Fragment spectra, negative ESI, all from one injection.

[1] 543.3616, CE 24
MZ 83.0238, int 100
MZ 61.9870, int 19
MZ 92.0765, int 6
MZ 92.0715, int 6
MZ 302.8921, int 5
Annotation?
No confident match or formula. Eluted at 11.0 min.

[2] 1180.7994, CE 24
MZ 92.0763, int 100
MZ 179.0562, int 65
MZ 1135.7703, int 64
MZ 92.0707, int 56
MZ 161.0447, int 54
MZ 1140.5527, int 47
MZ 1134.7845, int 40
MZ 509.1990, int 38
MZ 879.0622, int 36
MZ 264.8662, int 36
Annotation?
Best ion formula, uncertain: C61H114NO20-. Estimated probability 0.55. Eluted at 11.0 min.
Assigned peaks: 92.0707 C3H10NO2- | 161.0447 C6H9O5- | 179.0562 C6H11O6- | 509.1990 C32H29O6- | 1134.7845 C60H112NO18- loss of CH2O2 | 1135.7703 C60H111O19- loss of CH3NO

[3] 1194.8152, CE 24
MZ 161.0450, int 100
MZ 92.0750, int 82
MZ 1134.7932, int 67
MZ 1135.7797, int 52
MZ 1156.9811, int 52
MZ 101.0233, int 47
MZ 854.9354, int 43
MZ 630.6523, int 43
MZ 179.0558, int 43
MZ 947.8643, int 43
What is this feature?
Best ion formula, uncertain: C62H116NO20-. A better scan would help confirm this. Some main peaks are unassigned, so the spectrum may be mixed. Eluted at 11.0 min.

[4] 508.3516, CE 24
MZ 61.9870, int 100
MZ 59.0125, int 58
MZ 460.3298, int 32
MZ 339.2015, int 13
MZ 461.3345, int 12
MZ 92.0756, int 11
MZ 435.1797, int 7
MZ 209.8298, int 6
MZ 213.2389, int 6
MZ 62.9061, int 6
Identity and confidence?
Tentative formulas, best first: C25H50NO9- (63% of fragment height). Eluted at 11.1 min.

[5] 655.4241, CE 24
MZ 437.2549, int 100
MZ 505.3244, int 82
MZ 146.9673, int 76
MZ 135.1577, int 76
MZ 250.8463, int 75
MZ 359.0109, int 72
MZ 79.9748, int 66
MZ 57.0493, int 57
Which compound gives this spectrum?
Best ion formula, uncertain: C39H59O8-. A better scan would help confirm this. Some main peaks are unassigned, so the spectrum may be mixed. Eluted at 11.1 min.

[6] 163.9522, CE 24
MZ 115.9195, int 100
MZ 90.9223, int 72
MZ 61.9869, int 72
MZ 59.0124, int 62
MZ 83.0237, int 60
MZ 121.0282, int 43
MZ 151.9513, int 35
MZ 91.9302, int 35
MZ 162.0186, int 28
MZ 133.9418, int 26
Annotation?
Likely inorganic or metal-containing ion. Estimated probability 0.80. The spectrum may be mixed. Eluted at 11.1 min.

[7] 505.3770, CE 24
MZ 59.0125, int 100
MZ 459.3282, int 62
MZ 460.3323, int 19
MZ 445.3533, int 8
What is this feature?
Tentative formulas, best first: C28H49N4O4- (75% of fragment height). Eluted at 11.1 min.

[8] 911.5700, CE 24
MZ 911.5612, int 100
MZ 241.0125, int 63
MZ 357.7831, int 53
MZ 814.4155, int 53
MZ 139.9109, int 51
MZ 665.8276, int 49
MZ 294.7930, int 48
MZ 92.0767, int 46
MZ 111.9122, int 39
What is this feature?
Best ion formula, uncertain: C49H84O13P-. A better scan would help confirm this. Some main peaks are unassigned, so the spectrum may be mixed. Eluted at 11.1 min.

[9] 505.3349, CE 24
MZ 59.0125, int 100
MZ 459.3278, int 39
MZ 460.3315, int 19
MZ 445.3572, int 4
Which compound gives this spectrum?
Tentative formulas, best first: C26H50O7P- (72% of fragment height). Precursor loses CH2O2 to 459.3278. The spectrum may be mixed. Eluted at 11.2 min.

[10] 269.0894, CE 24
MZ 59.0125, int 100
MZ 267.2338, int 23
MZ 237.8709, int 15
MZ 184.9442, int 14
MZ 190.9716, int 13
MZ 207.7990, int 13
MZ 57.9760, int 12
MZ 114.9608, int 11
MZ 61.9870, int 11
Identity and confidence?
Tentative formulas, best first: C10H13N4O5- (34% of fragment height); C9H17O9- (25% of fragment height). The spectrum may be mixed. Eluted at 11.2 min.

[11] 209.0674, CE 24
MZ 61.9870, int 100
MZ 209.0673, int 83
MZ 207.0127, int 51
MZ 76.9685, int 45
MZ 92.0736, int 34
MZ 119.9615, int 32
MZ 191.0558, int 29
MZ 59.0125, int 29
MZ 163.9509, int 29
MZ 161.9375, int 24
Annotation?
Precursor loses H2O to 191.0558. Eluted at 11.2 min.

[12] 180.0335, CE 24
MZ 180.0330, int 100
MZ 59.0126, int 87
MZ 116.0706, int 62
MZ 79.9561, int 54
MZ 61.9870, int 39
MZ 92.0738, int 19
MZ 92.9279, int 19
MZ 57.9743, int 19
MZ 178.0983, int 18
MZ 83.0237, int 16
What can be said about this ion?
Tentative formulas, best first: C5H10NO4S- (36% of fragment height). Eluted at 11.2 min.

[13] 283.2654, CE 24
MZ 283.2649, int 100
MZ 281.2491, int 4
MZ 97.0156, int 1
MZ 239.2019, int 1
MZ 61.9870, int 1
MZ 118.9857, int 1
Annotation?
The ion is C18H35O2-. May be an in-source fragment. Eluted at 11.2 min.

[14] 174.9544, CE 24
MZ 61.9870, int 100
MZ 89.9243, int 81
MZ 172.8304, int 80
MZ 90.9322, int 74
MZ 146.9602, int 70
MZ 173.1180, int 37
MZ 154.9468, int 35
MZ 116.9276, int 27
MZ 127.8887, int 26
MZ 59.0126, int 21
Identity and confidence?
Likely inorganic or metal-containing ion. Estimated probability 0.80. Eluted at 11.2 min.

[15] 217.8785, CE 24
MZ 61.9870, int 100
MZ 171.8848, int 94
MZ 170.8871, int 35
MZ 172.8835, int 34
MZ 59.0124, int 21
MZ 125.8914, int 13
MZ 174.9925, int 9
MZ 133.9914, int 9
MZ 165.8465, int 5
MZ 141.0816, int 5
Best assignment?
Likely inorganic or metal-containing ion. Estimated probability 0.80. Eluted at 11.2 min.

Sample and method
Organism: Homo sapiens
MS platform: Thermo Q Exactive Orbitrap
Study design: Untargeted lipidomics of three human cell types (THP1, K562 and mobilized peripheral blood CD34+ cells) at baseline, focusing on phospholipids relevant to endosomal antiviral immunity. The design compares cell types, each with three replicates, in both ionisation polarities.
Strain: mobilized peripheral blood CD34+ cells
Material: cultured cells
This injection: chromatography: Reversed phase; ACQUITY UPLC HSS T3 (150 x 2.1mm,1.8um); group: mPB-CD34+
Project: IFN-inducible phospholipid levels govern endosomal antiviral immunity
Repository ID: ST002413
